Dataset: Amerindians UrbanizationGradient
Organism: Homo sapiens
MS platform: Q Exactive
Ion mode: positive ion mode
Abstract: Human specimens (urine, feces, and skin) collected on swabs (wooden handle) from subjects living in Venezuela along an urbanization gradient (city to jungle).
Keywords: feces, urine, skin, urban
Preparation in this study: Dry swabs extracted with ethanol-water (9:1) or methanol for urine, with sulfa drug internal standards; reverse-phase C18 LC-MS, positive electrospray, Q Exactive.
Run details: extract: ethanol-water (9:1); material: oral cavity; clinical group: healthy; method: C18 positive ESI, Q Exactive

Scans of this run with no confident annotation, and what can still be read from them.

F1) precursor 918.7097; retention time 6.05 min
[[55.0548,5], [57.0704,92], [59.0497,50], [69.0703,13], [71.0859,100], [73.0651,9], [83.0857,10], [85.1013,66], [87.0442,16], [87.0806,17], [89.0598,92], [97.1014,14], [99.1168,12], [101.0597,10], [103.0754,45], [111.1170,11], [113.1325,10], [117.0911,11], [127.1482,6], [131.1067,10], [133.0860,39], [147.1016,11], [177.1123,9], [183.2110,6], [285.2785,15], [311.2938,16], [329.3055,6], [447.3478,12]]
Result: Low-mass fragments fit 147.1016 C7H15O3+, 133.0860 C6H13O3+, 131.1067 C7H15O2+, 127.1482 C9H19+, 117.0911 C6H13O2+, 113.1325 C8H17+, 111.1170 C8H15+, 103.0754 C5H11O2+, 101.0597 C5H9O2+, 99.1168 C7H15+, 97.1014 C7H13+, 89.0598 C4H9O2+, 87.0806 C5H11O+, 87.0442 C4H7O2+, 85.1013 C6H13+, 83.0857 C6H11+, 73.0651 C4H9O+, 71.0859 C5H11+, 69.0703 C5H9+, 59.0497 C3H7O+, 57.0704 C4H9+, 55.0548 C4H7+. Commonly read as 133.0860 (polyethylene glycol unit), 89.0598 (polyethylene glycol unit), though other structures fit.

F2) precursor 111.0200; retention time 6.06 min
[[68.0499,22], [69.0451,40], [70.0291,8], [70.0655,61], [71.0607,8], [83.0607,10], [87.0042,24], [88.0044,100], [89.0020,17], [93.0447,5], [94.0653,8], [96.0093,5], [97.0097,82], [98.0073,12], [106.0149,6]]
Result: Not annotated.

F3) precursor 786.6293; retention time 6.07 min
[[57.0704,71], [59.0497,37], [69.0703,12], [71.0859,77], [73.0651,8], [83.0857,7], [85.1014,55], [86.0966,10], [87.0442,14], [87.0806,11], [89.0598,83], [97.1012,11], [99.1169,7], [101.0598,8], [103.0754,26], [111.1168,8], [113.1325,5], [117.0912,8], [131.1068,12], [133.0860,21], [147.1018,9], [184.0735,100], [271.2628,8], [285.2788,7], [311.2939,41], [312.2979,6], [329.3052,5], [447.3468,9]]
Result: Low-mass fragments fit 147.1018 C7H15O3+, 133.0860 C6H13O3+, 131.1068 C7H15O2+, 117.0912 C6H13O2+, 113.1325 C8H17+, 111.1168 C8H15+, 103.0754 C5H11O2+, 101.0598 C5H9O2+, 99.1169 C7H15+, 97.1012 C7H13+, 89.0598 C4H9O2+, 87.0806 C5H11O+, 87.0442 C4H7O2+, 86.0966 C5H12N+, 85.1014 C6H13+, 83.0857 C6H11+, 73.0651 C4H9O+, 71.0859 C5H11+, 69.0703 C5H9+, 59.0497 C3H7O+, 57.0704 C4H9+. Commonly read as 133.0860 (polyethylene glycol unit), 89.0598 (polyethylene glycol unit), though other structures fit.

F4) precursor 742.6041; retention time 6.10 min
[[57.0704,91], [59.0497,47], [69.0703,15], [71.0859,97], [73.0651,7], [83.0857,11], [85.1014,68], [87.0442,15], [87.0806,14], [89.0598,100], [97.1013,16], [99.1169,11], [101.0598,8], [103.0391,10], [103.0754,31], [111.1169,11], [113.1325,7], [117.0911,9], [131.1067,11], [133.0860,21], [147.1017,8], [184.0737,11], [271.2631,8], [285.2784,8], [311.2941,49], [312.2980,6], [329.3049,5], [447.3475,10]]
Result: Ion C39H84NO11+, likely [M+NH4]+ of C39H80O11; structure open. Likely class: Organooxygen compounds. Confidence 0.84.
Peaks:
  57.0704 C4H9+
  59.0497 C3H7O+
  69.0703 C5H9+
  71.0859 C5H11+
  73.0651 C4H9O+
  83.0857 C6H11+
  85.1014 C6H13+
  87.0442 C4H7O2+
  87.0806 C5H11O+
  97.1013 C7H13+
  99.1169 C7H15+
  101.0598 C5H9O2+
  103.0391 C4H7O3+
  103.0754 C5H11O2+
  111.1169 C8H15+
  113.1325 C8H17+
  117.0911 C6H13O2+
  131.1067 C7H15O2+
  147.1017 C7H15O3+
  184.0737 C9H12O4+•
  271.2631 C17H35O2+
  285.2784 C18H37O2+
  311.2941 C20H39O2+
  329.3049 C20H41O3+
Candidates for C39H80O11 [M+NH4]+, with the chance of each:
  CCCCCCCCCCCCOCCOCCOCCOCCOCCOCCOCCOCCOCCOCCOCCCCCCC, p=0.05
  CCCCCCCCCCCCOCCOCCOCCOCC(C)OCC(C)OCC(C)OCC(C)OCC(C)OCC(C)OCC(C)O (in silico), p=0.05
  CCCCCCCCCCCCOCC(C)OCC(C)OCC(C)OCC(C)OCC(C)OCC(C)OCC(C)OCCOCCOCCO (in silico), p=0.03
  none of these, p=0.87

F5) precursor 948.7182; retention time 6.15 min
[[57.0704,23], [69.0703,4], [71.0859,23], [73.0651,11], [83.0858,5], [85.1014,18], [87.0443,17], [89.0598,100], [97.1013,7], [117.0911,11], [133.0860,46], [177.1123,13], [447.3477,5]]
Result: Ion C48H102NO16+, likely [M+NH4]+ of C48H98O16; structure open. Confidence 0.87.
Peaks:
  57.0704 C4H9+
  69.0703 C5H9+
  71.0859 C5H11+
  73.0651 C4H9O+
  83.0858 C6H11+
  85.1014 C6H13+
  87.0443 C4H7O2+
  89.0598 C4H9O2+
  97.1013 C7H13+
  117.0911 C6H13O2+
  133.0860 C6H13O3+
  177.1123 C8H17O4+
  447.3477 C28H47O4+
Candidates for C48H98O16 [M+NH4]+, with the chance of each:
  CCCCCCCCCCCCCCCCCCOCCOCCOCCOCCOCCOCCOCCOCCOCCOCCOCCOCCOCCOCCOCCO, p=0.48
  none of these, p=0.52

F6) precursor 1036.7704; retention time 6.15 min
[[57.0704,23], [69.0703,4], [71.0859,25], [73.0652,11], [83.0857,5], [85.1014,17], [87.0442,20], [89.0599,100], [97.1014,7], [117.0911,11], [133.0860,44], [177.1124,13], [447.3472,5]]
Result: Ion C52H110NO18+, likely [M+NH4]+ of C52H106O18; structure open. Confidence 0.82.
Peaks:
  57.0704 C4H9+
  69.0703 C5H9+
  71.0859 C5H11+
  73.0652 C4H9O+
  83.0857 C6H11+
  85.1014 C6H13+
  87.0442 C4H7O2+
  89.0599 C4H9O2+
  97.1014 C7H13+
  117.0911 C6H13O2+
  133.0860 C6H13O3+
  177.1124 C8H17O4+
  447.3472 C28H47O4+
Candidates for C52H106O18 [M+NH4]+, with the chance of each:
  CCCCCCCCCCCCCCCCCCOCCOCCOCCOCCOCCOCCOCCOCCOCCOCCOCCOCCOCCOCCOCCOCCOCCO, p=0.48
  none of these, p=0.52

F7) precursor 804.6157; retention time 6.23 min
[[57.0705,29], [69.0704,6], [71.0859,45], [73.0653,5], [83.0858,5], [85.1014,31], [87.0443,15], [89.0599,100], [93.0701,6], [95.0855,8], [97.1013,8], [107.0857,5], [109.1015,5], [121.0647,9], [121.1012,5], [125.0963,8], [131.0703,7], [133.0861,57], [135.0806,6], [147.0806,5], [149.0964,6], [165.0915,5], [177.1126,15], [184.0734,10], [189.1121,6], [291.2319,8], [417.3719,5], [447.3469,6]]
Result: Low-mass fragments fit 165.0915 C10H13O2+, 149.0964 C10H13O+, 135.0806 C9H11O+, 133.0861 C6H13O3+, 131.0703 C6H11O3+, 125.0963 C8H13O+, 121.0647 C8H9O+, 97.1013 C7H13+, 95.0855 C7H11+, 93.0701 C7H9+, 89.0599 C4H9O2+, 87.0443 C4H7O2+, 85.1014 C6H13+, 83.0858 C6H11+, 73.0653 C4H9O+, 71.0859 C5H11+, 69.0704 C5H9+, 57.0705 C4H9+. Commonly read as 133.0861 (polyethylene glycol unit), 89.0599 (polyethylene glycol unit), though other structures fit.

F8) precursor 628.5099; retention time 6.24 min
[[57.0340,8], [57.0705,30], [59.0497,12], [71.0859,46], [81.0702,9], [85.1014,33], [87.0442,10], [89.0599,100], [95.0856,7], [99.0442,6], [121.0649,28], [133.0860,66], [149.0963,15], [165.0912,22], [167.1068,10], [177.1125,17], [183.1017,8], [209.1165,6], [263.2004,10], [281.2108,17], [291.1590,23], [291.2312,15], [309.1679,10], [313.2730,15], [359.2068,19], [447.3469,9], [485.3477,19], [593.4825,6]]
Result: Low-mass fragments fit 149.0963 C10H13O+, 133.0860 C6H13O3+, 121.0649 C8H9O+, 99.0442 C5H7O2+, 95.0856 C7H11+, 89.0599 C4H9O2+, 87.0442 C4H7O2+, 85.1014 C6H13+, 81.0702 C6H9+, 71.0859 C5H11+, 59.0497 C3H7O+, 57.0705 C4H9+, 57.0340 C3H5O+. Commonly read as 133.0860 (polyethylene glycol unit), 89.0599 (polyethylene glycol unit), though other structures fit.

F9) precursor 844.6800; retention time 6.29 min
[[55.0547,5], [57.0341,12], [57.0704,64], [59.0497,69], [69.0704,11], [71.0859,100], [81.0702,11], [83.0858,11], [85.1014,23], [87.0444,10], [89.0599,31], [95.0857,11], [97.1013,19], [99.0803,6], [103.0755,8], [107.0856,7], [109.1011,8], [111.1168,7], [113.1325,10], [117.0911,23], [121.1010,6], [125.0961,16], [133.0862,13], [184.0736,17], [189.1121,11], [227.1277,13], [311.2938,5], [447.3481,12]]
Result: Low-mass fragments fit 133.0862 C6H13O3+, 125.0961 C8H13O+, 117.0911 C6H13O2+, 113.1325 C8H17+, 111.1168 C8H15+, 109.1011 C8H13+, 107.0856 C8H11+, 103.0755 C5H11O2+, 99.0803 C6H11O+, 97.1013 C7H13+, 95.0857 C7H11+, 89.0599 C4H9O2+, 87.0444 C4H7O2+, 85.1014 C6H13+, 83.0858 C6H11+, 81.0702 C6H9+, 71.0859 C5H11+, 69.0704 C5H9+, 59.0497 C3H7O+, 57.0704 C4H9+, 57.0341 C3H5O+, 55.0547 C4H7+. Commonly read as 89.0599 (polyethylene glycol unit), though other structures fit.

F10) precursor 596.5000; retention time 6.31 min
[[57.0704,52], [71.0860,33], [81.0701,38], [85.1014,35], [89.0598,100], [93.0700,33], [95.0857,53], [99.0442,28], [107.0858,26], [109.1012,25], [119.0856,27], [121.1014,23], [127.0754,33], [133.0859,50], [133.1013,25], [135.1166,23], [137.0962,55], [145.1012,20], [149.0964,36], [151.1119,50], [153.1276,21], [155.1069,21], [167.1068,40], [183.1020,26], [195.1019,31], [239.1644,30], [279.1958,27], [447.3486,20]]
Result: Low-mass fragments fit 155.1069 C9H15O2+, 153.1276 C10H17O+, 151.1119 C10H15O+, 149.0964 C10H13O+, 145.1012 C11H13+, 137.0962 C9H13O+, 135.1166 C10H15+, 133.1013 C10H13+, 133.0859 C6H13O3+, 127.0754 C7H11O2+, 119.0856 C9H11+, 109.1012 C8H13+, 107.0858 C8H11+, 99.0442 C5H7O2+, 95.0857 C7H11+, 93.0700 C7H9+, 89.0598 C4H9O2+, 85.1014 C6H13+, 81.0701 C6H9+, 71.0860 C5H11+, 57.0704 C4H9+. Commonly read as 133.0859 (polyethylene glycol unit), 89.0598 (polyethylene glycol unit), though other structures fit.

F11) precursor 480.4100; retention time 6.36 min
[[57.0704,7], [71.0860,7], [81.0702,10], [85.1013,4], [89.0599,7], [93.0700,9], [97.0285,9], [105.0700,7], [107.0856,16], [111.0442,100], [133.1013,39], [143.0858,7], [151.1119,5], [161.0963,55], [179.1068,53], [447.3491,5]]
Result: Low-mass fragments fit 151.1119 C10H15O+, 143.0858 C11H11+, 133.1013 C10H13+, 111.0442 C6H7O2+, 107.0856 C8H11+, 105.0700 C8H9+, 97.0285 C5H5O2+, 93.0700 C7H9+, 89.0599 C4H9O2+, 81.0702 C6H9+, 71.0860 C5H11+, 57.0704 C4H9+.

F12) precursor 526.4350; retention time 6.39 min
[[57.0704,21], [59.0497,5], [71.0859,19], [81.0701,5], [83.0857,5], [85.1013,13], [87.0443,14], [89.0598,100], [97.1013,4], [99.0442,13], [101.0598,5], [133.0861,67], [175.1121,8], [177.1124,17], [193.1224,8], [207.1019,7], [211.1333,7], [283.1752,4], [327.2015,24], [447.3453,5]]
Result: Low-mass fragments fit 133.0861 C6H13O3+, 99.0442 C5H7O2+, 89.0598 C4H9O2+, 87.0443 C4H7O2+, 85.1013 C6H13+, 81.0701 C6H9+, 71.0859 C5H11+, 59.0497 C3H7O+, 57.0704 C4H9+. Commonly read as 133.0861 (polyethylene glycol unit), 89.0598 (polyethylene glycol unit), though other structures fit.

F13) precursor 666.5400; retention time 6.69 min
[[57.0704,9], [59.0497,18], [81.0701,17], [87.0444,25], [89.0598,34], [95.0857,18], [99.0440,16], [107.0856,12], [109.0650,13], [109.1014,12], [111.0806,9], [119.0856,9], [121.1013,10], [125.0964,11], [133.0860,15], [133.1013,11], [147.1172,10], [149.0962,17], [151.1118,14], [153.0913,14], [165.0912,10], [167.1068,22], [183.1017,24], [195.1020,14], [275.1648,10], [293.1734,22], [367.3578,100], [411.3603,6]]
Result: Low-mass fragments fit 151.1118 C10H15O+, 149.0962 C10H13O+, 147.1172 C11H15+, 133.1013 C10H13+, 133.0860 C6H13O3+, 125.0964 C8H13O+, 119.0856 C9H11+, 111.0806 C7H11O+, 109.1014 C8H13+, 109.0650 C7H9O+, 107.0856 C8H11+, 99.0440 C5H7O2+, 95.0857 C7H11+, 89.0598 C4H9O2+, 87.0444 C4H7O2+, 81.0701 C6H9+, 59.0497 C3H7O+, 57.0704 C4H9+. Commonly read as 133.0860 (polyethylene glycol unit), 89.0598 (polyethylene glycol unit), though other structures fit.

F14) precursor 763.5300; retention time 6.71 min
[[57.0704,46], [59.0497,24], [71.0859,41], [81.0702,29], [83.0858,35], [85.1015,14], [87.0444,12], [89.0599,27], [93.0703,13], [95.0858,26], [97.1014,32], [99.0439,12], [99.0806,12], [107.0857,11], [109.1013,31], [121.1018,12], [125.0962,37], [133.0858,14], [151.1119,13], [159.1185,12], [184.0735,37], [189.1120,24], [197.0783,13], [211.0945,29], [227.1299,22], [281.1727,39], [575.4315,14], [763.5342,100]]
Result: Low-mass fragments fit 151.1119 C10H15O+, 133.0858 C6H13O3+, 125.0962 C8H13O+, 109.1013 C8H13+, 107.0857 C8H11+, 99.0806 C6H11O+, 99.0439 C5H7O2+, 97.1014 C7H13+, 95.0858 C7H11+, 93.0703 C7H9+, 89.0599 C4H9O2+, 87.0444 C4H7O2+, 85.1015 C6H13+, 83.0858 C6H11+, 81.0702 C6H9+, 71.0859 C5H11+, 59.0497 C3H7O+, 57.0704 C4H9+. Commonly read as 133.0858 (polyethylene glycol unit), 89.0599 (polyethylene glycol unit), though other structures fit.

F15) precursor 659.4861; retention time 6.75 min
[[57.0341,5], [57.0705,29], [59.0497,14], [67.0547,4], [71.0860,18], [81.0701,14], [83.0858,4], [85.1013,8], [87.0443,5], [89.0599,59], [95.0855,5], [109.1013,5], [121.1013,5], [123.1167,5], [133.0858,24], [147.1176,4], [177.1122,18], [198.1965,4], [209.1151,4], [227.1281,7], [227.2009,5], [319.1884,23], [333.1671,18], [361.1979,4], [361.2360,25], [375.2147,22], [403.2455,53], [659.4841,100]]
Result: Best ion formula, uncertain: C38H68NaO7+. Another ion of the same compound would help confirm this. Confidence 0.74.
Peaks:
  57.0341 C3H5O+
  57.0705 C4H9+
  59.0497 C3H7O+
  67.0547 C5H7+
  71.0860 C5H11+
  81.0701 C6H9+
  83.0858 C6H11+
  85.1013 C6H13+
  87.0443 C4H7O2+
  95.0855 C7H11+
  109.1013 C8H13+
  123.1167 C9H15+
  147.1176 C11H15+
  209.1151 C10H18NaO3+
  227.1281 C12H19O4+
  227.2009 C14H27O2+
  319.1884 C17H28NaO4+
  333.1671 C17H26NaO5+
  361.1979 C19H30NaO5+
  361.2360 C20H34NaO4+
  375.2147 C20H32NaO5+
  403.2455 C22H36NaO5+
  659.4841 precursor
